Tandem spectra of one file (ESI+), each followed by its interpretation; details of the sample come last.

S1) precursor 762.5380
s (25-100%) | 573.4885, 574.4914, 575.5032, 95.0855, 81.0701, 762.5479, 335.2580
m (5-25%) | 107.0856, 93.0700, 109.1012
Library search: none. No formula scored well. Low-mass fragments fit 109.1012 C8H13+, 107.0856 C8H11+, 95.0855 C7H11+, 93.0700 C7H9+, 81.0701 C6H9+. Elutes at 381 s.

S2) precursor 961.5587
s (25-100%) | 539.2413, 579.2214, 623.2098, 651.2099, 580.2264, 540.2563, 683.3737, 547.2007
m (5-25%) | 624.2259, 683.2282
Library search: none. No formula scored well. Elutes at 383 s.

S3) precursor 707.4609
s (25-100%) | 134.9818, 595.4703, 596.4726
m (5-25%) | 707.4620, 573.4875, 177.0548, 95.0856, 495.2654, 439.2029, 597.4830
Tentative composition C38H69NaO8P+. A better scan would help confirm this. Confidence 0.78. Elutes at 381 s.
Peak assignments: 707.4620 precursor; 597.4830 C37H66NaO4+; 177.0548 C10H9O3+; 134.9818 CH5NaO4P+; 95.0856 C7H11+
Chance of each structure for C38H69O8P [M+Na]+: CCC=CCC=CCC=CCCCCCCCC(=O)OC(COC(=O)CCCCCCCCCCCCCCC)COP(=O)(O)OC: 12%; CCCC=CCC=CCCCCCCCC(=O)OC(COC(=O)CCCCCCCC=CCCCCCCCC)COP(=O)(O)OC: 4%; CCC=CCC=CCC=CCCCCCCCCCC(=O)OC(COC(=O)CCCCCCCCCCCCC)COP(=O)(O)OC: 4%; something else: 80%

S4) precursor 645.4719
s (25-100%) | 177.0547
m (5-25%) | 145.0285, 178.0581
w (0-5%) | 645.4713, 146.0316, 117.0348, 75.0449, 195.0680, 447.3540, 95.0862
Tentative composition C39H65O7+. Confidence 0.87. Elutes at 382 s.
Peak assignments: 645.4713 precursor; 177.0547 C10H9O3+; 145.0285 C9H5O2+

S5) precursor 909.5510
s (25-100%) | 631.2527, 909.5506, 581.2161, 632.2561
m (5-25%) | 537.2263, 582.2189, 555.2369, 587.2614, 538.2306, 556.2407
Tentative composition C55H74N4NaO6+. Another ion of the same compound would help confirm this. Confidence 0.69. Elutes at 382 s.
Peak assignments: 909.5506 precursor; 581.2161 C34H30N4NaO4+

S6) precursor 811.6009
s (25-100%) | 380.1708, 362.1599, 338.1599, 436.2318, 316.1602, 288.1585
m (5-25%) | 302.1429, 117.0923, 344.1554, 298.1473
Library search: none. No formula scored well. Elutes at 383 s.

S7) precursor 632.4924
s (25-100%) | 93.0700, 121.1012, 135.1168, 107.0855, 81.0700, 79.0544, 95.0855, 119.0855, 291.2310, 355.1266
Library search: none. No formula scored well. Low-mass fragments fit 135.1168 C10H15+, 121.1012 C9H13+, 119.0855 C9H11+, 107.0855 C8H11+, 95.0855 C7H11+, 93.0700 C7H9+, 81.0700 C6H9+, 79.0544 C6H7+. Elutes at 380 s.

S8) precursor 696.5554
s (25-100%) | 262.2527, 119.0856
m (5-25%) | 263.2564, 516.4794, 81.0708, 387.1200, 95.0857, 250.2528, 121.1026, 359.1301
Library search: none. No formula scored well. Low-mass fragments fit 119.0856 C9H11+, 95.0857 C7H11+, 81.0708 C6H9+. Elutes at 380 s.

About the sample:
Organism: Zea mays with Bacillus subtilis
MS platform: Q-Exactive
Preparation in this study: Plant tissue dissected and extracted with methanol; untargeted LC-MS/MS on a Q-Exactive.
Material: corn plant tissue
Treatment: Bacillus subtilis inoculation
Extract: methanol
Study: Corn-Bacillus Interaction V
